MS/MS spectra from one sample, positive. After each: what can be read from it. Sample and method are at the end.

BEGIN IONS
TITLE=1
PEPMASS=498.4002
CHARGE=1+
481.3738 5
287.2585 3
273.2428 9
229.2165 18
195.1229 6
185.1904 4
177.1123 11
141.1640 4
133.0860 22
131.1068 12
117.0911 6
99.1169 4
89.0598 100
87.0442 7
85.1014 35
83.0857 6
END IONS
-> [M+NH4]+ of C25H52O8; a weak lead is CCCCCCCCCCCOCCOCCOCCOCCOCCOCCOCCO or something close to it. Confidence 0.51. Retention time: 637 s.
Annotated peaks: 83.0857 C6H11+; 85.1014 C6H13+; 87.0442 C4H7O2+; 89.0598 C4H9O2+; 99.1169 C7H15+; 117.0911 C6H13O2+; 131.1068 C7H15O2+; 133.0860 C6H13O3+; 141.1640 C10H21+; 177.1123 C8H17O4+; 185.1904 C12H25O+; 195.1229 C8H19O5+; 229.2165 C14H29O2+; 273.2428 C16H33O3+; 481.3738 C25H53O8+

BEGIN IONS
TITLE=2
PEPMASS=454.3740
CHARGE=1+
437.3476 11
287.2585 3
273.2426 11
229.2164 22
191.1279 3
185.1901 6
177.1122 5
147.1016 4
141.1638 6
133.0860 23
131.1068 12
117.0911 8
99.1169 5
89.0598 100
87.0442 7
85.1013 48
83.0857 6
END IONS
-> [M+NH4]+ of C23H48O7; a weak lead is CCCCCCCCCCCOCCOCCOCCOCCOCCOCCO or something close to it. Class: Organooxygen compounds. Confidence 0.51. Retention time: 637 s.
Annotated peaks: 83.0857 C6H11+; 85.1013 C6H13+; 87.0442 C4H7O2+; 89.0598 C4H9O2+; 99.1169 C7H15+; 117.0911 C6H13O2+; 131.1068 C7H15O2+; 133.0860 C6H13O3+; 141.1638 C10H21+; 177.1122 C8H17O4+; 185.1901 C12H25O+; 229.2164 C14H29O2+; 437.3476 C23H49O7+

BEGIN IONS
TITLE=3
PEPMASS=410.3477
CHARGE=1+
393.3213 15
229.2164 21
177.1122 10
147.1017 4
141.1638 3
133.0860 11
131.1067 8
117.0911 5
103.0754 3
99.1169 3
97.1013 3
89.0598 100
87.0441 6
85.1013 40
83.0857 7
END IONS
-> [M+NH4]+ of C21H44O6; a weak lead is 2-[2-[2-[2-(2-undecoxyethoxy)ethoxy]ethoxy]ethoxy]ethanol, CCCCCCCCCCCOCCOCCOCCOCCOCCO or something close to it. Class: Organooxygen compounds. Confidence 0.51. Retention time: 638 s.
Annotated peaks: 83.0857 C6H11+; 85.1013 C6H13+; 87.0441 C4H7O2+; 117.0911 C6H13O2+; 131.1067 C7H15O2+; 147.1017 C7H15O3+; 393.3213 C21H45O6+

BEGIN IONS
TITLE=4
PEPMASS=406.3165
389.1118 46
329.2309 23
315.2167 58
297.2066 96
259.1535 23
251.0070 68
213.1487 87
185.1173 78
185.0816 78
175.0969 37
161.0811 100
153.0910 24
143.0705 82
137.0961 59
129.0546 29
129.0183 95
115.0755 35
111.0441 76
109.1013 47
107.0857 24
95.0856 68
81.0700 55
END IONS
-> Ion C21H44NO6+, likely [M+NH4]+ of C21H40O6; structure open. Confidence 0.72. Retention time: 638 s.
Annotated peaks: 81.0700 C6H9+; 95.0856 C7H11+; 107.0857 C8H11+; 109.1013 C8H13+; 111.0441 C6H7O2+; 115.0755 C6H11O2+; 129.0183 C5H5O4+; 129.0546 C6H9O3+; 137.0961 C9H13O+; 143.0705 C7H11O3+; 153.0910 C9H13O2+; 161.0811 C7H13O4+; 175.0969 C8H15O4+; 185.0816 C9H13O4+; 185.1173 C10H17O3+; 213.1487 C12H21O3+

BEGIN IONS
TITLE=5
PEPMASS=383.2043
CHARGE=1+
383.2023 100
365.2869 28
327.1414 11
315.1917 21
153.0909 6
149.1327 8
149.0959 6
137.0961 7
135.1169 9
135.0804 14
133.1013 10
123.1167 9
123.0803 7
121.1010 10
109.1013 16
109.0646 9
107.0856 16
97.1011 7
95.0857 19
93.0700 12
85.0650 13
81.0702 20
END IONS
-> Ion formula probably C18H32NaO7+. A better scan would help confirm this. Confidence 0.86. Retention time: 639 s.
Annotated peaks: 81.0702 C6H9+; 85.0650 C5H9O+; 93.0700 C7H9+; 95.0857 C7H11+; 97.1011 C7H13+; 107.0856 C8H11+; 109.0646 C7H9O+; 109.1013 C8H13+; 121.1010 C9H13+; 123.0803 C8H11O+; 123.1167 C9H15+; 133.1013 C10H13+; 135.0804 C9H11O+; 135.1169 C10H15+; 137.0961 C9H13O+; 149.0959 C10H13O+; 149.1327 C11H17+; 153.0909 C9H13O2+; 327.1414 C14H24NaO7+; 383.2023 precursor

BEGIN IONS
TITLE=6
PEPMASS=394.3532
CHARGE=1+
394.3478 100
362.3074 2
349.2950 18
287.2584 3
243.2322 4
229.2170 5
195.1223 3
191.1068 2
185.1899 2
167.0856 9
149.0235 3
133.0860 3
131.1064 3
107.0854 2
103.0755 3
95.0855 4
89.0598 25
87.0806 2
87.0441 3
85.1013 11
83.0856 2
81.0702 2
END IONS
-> Losses from the precursor: C2H7N to 349.2950. Low-mass fragments fit 133.0860 C6H13O3+, 131.1064 C7H15O2+, 107.0854 C8H11+, 103.0755 C5H11O2+, 95.0855 C7H11+, 89.0598 C4H9O2+, 87.0806 C5H11O+, 87.0441 C4H7O2+, 85.1013 C6H13+, 83.0856 C6H11+, 81.0702 C6H9+. Possible markers: 89.0598 (polyethylene glycol unit). No confident formula. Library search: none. Retention time: 640 s.

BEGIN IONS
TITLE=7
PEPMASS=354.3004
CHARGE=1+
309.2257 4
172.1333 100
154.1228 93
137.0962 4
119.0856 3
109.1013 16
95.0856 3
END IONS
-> [M+H]+ of C21H39NO3; a weak lead is 2-[1-[(dodecanoylamino)methyl]cyclohexyl]acetic acid, CCCCCCCCCCCC(=O)NCC1(CC(=O)O)CCCCC1 or something close to it. Confidence 0.50. Retention time: 641 s.
Annotated peaks: 109.1013 C8H13+; 137.0962 C9H13O+; 154.1228 C9H16NO+; 172.1333 C9H18NO2+
Structure candidates for C21H39NO3 [M+H]+, most likely first: 2-[1-[(dodecanoylamino)methyl]cyclohexyl]acetic acid, CCCCCCCCCCCC(=O)NCC1(CC(=O)O)CCCCC1, p=50%; none of these, p=50%

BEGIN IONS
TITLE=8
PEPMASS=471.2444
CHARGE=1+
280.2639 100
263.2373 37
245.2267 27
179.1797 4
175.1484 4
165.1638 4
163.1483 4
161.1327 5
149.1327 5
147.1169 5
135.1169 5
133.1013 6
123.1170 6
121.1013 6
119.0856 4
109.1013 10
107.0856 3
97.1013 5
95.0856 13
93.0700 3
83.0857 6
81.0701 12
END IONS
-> Low-mass fragments fit 133.1013 C10H13+, 123.1170 C9H15+, 121.1013 C9H13+, 109.1013 C8H13+, 97.1013 C7H13+, 95.0856 C7H11+, 83.0857 C6H11+, 81.0701 C6H9+. Candidate ion formulas, none certain: C21H35N4O8+ 0.13. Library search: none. Retention time: 642 s.

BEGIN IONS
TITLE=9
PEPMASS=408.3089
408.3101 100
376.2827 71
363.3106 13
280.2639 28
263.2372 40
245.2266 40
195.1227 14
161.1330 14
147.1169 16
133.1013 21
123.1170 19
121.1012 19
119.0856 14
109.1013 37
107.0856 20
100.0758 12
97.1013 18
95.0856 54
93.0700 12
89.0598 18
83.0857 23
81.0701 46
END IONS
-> Ion formula probably C22H43NNaO4+. Another ion of the same compound would help confirm this. Confidence 0.77. Retention time: 642 s.
Annotated peaks: 81.0701 C6H9+; 83.0857 C6H11+; 93.0700 C7H9+; 95.0856 C7H11+; 97.1013 C7H13+; 100.0758 C5H10NO+; 107.0856 C8H11+; 109.1013 C8H13+; 119.0856 C9H11+; 121.1012 C9H13+; 123.1170 C9H15+; 133.1013 C10H13+; 147.1169 C11H15+; 161.1330 C12H17+; 263.2372 C18H31O+; 280.2639 C18H34NO+; 376.2827 C21H39NNaO3+; 408.3101 precursor

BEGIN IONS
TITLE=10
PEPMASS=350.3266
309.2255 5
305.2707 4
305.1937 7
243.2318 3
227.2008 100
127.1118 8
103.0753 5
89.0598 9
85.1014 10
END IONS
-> Composition C19H44NO4+; not identified further. A better scan would help confirm this. Some main peaks are unassigned, so the spectrum may be mixed. Retention time: 642 s.

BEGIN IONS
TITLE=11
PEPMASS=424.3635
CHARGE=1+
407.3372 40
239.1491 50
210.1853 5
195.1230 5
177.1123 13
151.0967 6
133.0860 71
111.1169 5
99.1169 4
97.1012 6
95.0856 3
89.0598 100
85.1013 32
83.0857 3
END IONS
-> [M+NH4]+ of C22H46O6; probably Laureth-5, CCCCCCCCCCCCOCCOCCOCCOCCOCCO or a near isomer. Class: Organooxygen compounds. Confidence 0.81. Retention time: 643 s.
Annotated peaks: 85.1013 C6H13+; 97.1012 C7H13+; 111.1169 C8H15+; 151.0967 C6H15O4+; 195.1230 C8H19O5+; 210.1853 C13H24NO+; 239.1491 C10H23O6+; 407.3372 C22H47O6+
Structure candidates for C22H46O6 [M+NH4]+, most likely first: Laureth-5, CCCCCCCCCCCCOCCOCCOCCOCCOCCO, p=81%; none of these, p=19%

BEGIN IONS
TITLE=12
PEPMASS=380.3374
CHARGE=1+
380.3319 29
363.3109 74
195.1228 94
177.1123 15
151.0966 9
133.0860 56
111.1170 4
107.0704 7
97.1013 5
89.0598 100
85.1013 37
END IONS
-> [M+NH4]+ of C20H42O5; probably 3,6,9,12-Tetraoxatetracosan-1-ol, CCCCCCCCCCCCOCCOCCOCCOCCO or a near isomer. Class: Organooxygen compounds. Confidence 0.83. Retention time: 644 s.
Annotated peaks: 85.1013 C6H13+; 97.1013 C7H13+; 107.0704 C4H11O3+; 151.0966 C6H15O4+; 195.1228 C8H19O5+; 363.3109 C20H43O5+
Structure candidates for C20H42O5 [M+NH4]+, most likely first: 3,6,9,12-Tetraoxatetracosan-1-ol, CCCCCCCCCCCCOCCOCCOCCOCCO, p=83%; 2-[2-[2-[2-(3-methylundecoxy)ethoxy]ethoxy]ethoxy]ethanol, CCCCCCCCC(C)CCOCCOCCOCCOCCO, p=6%; none of these, p=11%

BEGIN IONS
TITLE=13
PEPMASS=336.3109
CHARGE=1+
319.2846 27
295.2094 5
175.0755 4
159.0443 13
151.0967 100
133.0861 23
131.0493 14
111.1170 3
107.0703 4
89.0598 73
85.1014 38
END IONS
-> [M+NH4]+ of C18H38O4; probably Triethylene Glycol Monododecyl Ether, CCCCCCCCCCCCOCCOCCOCCO or a near isomer. Class: Organooxygen compounds. Confidence 0.72. Retention time: 645 s.
Annotated peaks: 85.1014 C6H13+; 107.0703 C4H11O3+; 151.0967 C6H15O4+; 319.2846 C18H39O4+
Structure candidates for C18H38O4 [M+NH4]+, most likely first: Triethylene Glycol Monododecyl Ether, CCCCCCCCCCCCOCCOCCOCCO, p=72%; 2-[2-[2-(10-methylundecoxy)ethoxy]ethoxy]ethanol, CC(C)CCCCCCCCCOCCOCCOCCO, p=6%; 2-[2-[2-(3-methylundecoxy)ethoxy]ethoxy]ethanol, CCCCCCCCC(C)CCOCCOCCOCCO, p=5%; 2-[2-[2-(9-methylundecoxy)ethoxy]ethoxy]ethanol, CCC(C)CCCCCCCCOCCOCCOCCO, p=4%; 2-[2-[2-(5-methylundecoxy)ethoxy]ethoxy]ethanol, CCCCCCC(C)CCCCOCCOCCOCCO, p=3%; none of these, p=10%

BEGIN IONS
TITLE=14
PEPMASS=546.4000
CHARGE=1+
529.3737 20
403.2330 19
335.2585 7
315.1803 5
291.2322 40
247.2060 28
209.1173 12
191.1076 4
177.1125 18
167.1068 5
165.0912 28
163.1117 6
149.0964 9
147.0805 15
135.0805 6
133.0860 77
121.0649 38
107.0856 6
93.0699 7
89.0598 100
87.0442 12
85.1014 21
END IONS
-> [M+NH4]+ of C29H52O8; a weak lead is CCCCCCCCCc1ccc(OCCOCCOCCOCCOCCOCCOCCO)cc1 or something close to it. Confidence 0.52. Retention time: 646 s.
Annotated peaks: 85.1014 C6H13+; 87.0442 C4H7O2+; 93.0699 C7H9+; 107.0856 C8H11+; 121.0649 C8H9O+; 135.0805 C9H11O+; 147.0805 C10H11O+; 149.0964 C10H13O+; 163.1117 C11H15O+; 165.0912 C10H13O2+; 167.1068 C10H15O2+; 191.1076 C12H15O2+; 209.1173 C12H17O3+; 247.2060 C17H27O+; 291.2322 C19H31O2+; 315.1803 C16H27O6+; 403.2330 C20H35O8+; 529.3737 C29H53O8+
Structure candidates for C29H52O8 [M+NH4]+, most likely first: CCCCCCCCCc1ccc(OCCOCCOCCOCCOCCOCCOCCO)cc1, p=22%; CCCCCCC(C)(C)c1ccc(OCCOCCOCCOCCOCCOCCOCCO)cc1, p=18%; none of these, p=60%

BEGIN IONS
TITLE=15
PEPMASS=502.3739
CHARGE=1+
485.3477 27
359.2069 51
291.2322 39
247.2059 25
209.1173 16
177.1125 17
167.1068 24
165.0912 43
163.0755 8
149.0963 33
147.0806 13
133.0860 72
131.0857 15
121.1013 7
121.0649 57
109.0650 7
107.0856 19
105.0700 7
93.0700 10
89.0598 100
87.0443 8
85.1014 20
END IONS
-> [M+NH4]+ of C27H48O7; a weak lead is CCCCCCCCCc1ccc(OCCOCCOCCOCCOCCOCCO)cc1 or something close to it. Class: Benzene and substituted derivatives. Confidence 0.51. Retention time: 647 s.
Annotated peaks: 85.1014 C6H13+; 87.0443 C4H7O2+; 93.0700 C7H9+; 105.0700 C8H9+; 107.0856 C8H11+; 109.0650 C7H9O+; 121.0649 C8H9O+; 121.1013 C9H13+; 131.0857 C10H11+; 147.0806 C10H11O+; 149.0963 C10H13O+; 163.0755 C10H11O2+; 165.0912 C10H13O2+; 167.1068 C10H15O2+; 209.1173 C12H17O3+; 247.2059 C17H27O+; 359.2069 C18H31O7+; 485.3477 C27H49O7+
Structure candidates for C27H48O7 [M+NH4]+, most likely first: CCCCCCC(C)(C)c1ccc(OCCOCCOCCOCCOCCOCCO)cc1, p=21%; CCCCCCCCCc1ccc(OCCOCCOCCOCCOCCOCCO)cc1, p=14%; none of these, p=65%

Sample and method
Source given for the study: environmental samples
Acquired on: Q Exactive
Study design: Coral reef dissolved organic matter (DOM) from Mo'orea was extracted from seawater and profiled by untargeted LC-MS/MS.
Material: seawater DOM (PPL extract)
Setting: coral reef, Mo'orea
Method: Q Exactive LC-MS/MS, PPL extract
Title: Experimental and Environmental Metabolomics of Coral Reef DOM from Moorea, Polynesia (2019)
